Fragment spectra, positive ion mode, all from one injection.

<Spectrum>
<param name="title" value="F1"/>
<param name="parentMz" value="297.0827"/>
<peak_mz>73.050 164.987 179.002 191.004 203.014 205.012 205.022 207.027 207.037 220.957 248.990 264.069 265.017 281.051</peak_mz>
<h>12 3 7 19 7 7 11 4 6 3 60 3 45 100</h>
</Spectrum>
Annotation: Reads as siloxane background ion. Estimated probability 0.95. Eluted at 12.6 min.

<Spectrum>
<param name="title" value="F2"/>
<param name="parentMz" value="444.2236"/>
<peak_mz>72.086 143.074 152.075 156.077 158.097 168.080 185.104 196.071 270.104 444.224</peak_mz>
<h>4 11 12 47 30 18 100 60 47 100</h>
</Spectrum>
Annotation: Low-mass fragments fit 158.097 C11H12N+. No formula scored well. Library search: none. Eluted at 12.7 min.

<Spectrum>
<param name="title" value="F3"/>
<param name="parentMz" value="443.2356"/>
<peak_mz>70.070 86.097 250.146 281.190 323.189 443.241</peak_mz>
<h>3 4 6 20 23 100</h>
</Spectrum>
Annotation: Low-mass fragments fit 86.097 C5H12N+. Candidate ion formulas, none certain: C25H35N2O3S+ 0.11. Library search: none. Eluted at 12.7 min.

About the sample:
Source given for the study: vinegar
MS platform: Agilent 5977B,  TripleTOF5600
Material: commercial vinegar
Project: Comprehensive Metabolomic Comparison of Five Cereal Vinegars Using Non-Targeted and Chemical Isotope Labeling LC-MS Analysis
Tags: GC-MS, LC-MS
